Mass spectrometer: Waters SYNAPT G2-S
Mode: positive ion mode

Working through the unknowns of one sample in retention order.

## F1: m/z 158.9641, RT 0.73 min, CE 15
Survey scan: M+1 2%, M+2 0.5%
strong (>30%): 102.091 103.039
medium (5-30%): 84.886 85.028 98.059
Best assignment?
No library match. Formula: undetermined.

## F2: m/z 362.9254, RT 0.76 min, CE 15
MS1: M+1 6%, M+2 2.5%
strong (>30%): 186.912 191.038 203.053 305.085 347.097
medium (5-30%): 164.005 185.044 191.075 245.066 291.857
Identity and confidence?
Reads as salt cluster ion (C5H5O10Na6+). A better scan would help confirm this. Estimated probability 0.92.

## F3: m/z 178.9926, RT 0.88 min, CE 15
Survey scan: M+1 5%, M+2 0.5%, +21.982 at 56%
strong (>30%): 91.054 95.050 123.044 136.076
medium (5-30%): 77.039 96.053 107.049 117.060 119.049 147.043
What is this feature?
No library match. Formula: undetermined.

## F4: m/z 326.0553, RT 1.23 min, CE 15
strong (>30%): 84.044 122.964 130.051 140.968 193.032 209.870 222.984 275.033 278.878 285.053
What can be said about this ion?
Reads as multiply charged ion. Another ion of the same compound would help confirm this. Estimated probability 0.90.

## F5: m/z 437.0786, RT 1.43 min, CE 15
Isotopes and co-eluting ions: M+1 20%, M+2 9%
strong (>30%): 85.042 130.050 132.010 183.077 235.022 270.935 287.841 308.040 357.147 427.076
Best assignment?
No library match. Formula: undetermined. Precursor loses C5H7NO3 to 308.040.

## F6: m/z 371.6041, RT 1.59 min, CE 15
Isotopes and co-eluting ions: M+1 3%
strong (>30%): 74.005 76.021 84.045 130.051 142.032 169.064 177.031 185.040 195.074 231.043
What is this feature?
Reads as multiply charged ion. Another ion of the same compound would help confirm this. Estimated probability 0.90.

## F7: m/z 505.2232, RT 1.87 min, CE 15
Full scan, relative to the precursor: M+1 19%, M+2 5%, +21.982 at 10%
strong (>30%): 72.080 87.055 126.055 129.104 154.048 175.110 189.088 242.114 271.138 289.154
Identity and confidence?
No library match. Formula: undetermined.

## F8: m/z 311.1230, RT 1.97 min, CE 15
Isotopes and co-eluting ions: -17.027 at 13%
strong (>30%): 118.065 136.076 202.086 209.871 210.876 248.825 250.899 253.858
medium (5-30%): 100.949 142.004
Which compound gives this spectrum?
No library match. Formula: undetermined.

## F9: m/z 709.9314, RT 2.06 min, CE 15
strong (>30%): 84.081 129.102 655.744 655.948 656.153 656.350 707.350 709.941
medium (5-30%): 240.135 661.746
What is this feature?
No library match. Formula: undetermined. The spectrum may be mixed.

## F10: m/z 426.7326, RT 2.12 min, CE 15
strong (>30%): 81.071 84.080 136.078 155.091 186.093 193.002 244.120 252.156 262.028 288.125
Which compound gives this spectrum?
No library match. Formula: undetermined. The spectrum may be mixed.

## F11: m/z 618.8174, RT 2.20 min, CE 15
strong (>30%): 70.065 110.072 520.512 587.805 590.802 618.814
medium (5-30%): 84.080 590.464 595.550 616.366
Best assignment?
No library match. Formula: undetermined. The spectrum may be mixed.

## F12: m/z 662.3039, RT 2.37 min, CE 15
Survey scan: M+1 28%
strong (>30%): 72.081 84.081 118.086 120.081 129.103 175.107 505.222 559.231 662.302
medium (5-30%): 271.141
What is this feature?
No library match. Formula: undetermined.

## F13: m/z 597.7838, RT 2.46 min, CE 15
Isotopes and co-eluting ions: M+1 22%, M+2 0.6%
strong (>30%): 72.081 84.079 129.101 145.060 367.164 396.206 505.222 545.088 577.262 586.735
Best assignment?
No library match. Formula: undetermined.

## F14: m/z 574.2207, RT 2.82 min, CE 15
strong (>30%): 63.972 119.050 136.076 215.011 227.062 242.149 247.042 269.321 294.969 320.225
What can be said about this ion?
Reads as multiply charged ion. Another ion of the same compound would help confirm this. Estimated probability 0.90. The spectrum may be mixed.

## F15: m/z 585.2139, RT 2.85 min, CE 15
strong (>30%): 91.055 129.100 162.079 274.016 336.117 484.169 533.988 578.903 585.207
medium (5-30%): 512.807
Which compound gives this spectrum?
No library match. Formula: undetermined. The spectrum may be mixed.

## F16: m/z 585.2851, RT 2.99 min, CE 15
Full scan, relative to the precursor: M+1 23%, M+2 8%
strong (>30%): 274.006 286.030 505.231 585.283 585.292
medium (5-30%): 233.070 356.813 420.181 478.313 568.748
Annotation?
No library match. Formula: undetermined.

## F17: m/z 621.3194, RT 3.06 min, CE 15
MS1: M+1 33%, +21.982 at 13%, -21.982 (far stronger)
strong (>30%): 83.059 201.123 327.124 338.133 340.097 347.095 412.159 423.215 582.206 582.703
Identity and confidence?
C27H46N6NaO9+; most likely C27H46N6O9 as [M+Na]+. No structure assigned. A better scan would help confirm this. Estimated probability 0.89.
Peak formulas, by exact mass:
m/z 83.059 C2H8N2Na+
m/z 201.123 C9H17N2O3+

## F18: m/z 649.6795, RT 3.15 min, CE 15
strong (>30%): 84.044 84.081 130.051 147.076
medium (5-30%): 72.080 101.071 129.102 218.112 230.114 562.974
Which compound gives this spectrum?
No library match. Formula: undetermined. The spectrum may be mixed.

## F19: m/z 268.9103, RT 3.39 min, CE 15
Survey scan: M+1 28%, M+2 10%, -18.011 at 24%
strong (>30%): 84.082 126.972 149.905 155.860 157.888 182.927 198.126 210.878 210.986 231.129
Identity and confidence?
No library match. Formula: undetermined.

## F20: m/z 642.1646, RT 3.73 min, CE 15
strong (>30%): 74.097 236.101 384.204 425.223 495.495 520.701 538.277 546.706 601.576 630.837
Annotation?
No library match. Formula: undetermined. The spectrum may be mixed.

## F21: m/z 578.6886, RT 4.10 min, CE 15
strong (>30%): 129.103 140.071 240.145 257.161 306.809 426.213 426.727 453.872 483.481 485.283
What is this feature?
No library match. Formula: undetermined. The spectrum may be mixed.

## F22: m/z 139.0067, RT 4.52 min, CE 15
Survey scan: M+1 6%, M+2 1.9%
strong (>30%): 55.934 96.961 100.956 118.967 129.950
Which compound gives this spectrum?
Tentative composition C4H3N4S+. May be an in-source fragment. Much of the strong signal is not assigned to this ion.

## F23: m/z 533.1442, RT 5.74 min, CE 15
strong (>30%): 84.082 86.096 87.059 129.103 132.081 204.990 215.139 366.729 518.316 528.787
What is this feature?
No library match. Formula: undetermined. The spectrum may be mixed.

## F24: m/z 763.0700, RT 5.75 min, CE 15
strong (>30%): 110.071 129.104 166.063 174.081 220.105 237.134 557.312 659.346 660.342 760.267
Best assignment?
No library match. Formula: undetermined. The spectrum may be mixed.

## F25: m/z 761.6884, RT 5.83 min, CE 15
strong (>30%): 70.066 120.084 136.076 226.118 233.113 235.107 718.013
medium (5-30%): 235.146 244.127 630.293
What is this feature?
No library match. Formula: undetermined. The spectrum may be mixed.

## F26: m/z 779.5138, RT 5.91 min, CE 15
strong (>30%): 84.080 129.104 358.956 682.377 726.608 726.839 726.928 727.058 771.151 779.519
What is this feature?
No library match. Formula: undetermined. The spectrum may be mixed.

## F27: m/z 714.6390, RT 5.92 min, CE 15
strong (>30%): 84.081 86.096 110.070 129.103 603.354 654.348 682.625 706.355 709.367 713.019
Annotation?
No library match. Formula: undetermined. The spectrum may be mixed.

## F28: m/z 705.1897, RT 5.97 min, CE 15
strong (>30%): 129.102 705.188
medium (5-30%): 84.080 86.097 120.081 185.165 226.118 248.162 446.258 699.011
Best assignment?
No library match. Formula: undetermined. The spectrum may be mixed.

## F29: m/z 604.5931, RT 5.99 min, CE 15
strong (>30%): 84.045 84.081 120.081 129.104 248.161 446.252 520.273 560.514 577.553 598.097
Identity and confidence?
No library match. Formula: undetermined. The spectrum may be mixed.

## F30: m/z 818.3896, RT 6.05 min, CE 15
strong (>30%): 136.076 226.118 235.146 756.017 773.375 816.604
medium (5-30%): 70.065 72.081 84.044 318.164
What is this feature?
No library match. Formula: undetermined. Precursor loses CH3NO to 773.375. The spectrum may be mixed.

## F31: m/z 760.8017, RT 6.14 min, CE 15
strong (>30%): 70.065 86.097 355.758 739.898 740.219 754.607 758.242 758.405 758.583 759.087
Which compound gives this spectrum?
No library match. Formula: undetermined. The spectrum may be mixed.

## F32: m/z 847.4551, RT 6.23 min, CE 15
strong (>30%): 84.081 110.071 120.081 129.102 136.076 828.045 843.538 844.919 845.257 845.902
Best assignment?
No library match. Formula: undetermined. The spectrum may be mixed.

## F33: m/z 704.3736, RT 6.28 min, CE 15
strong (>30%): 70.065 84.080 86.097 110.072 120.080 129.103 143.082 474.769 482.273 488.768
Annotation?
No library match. Formula: undetermined. The spectrum may be mixed.

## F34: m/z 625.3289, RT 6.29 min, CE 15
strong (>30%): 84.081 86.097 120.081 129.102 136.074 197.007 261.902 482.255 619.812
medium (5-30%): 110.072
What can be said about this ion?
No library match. Formula: undetermined. The spectrum may be mixed.
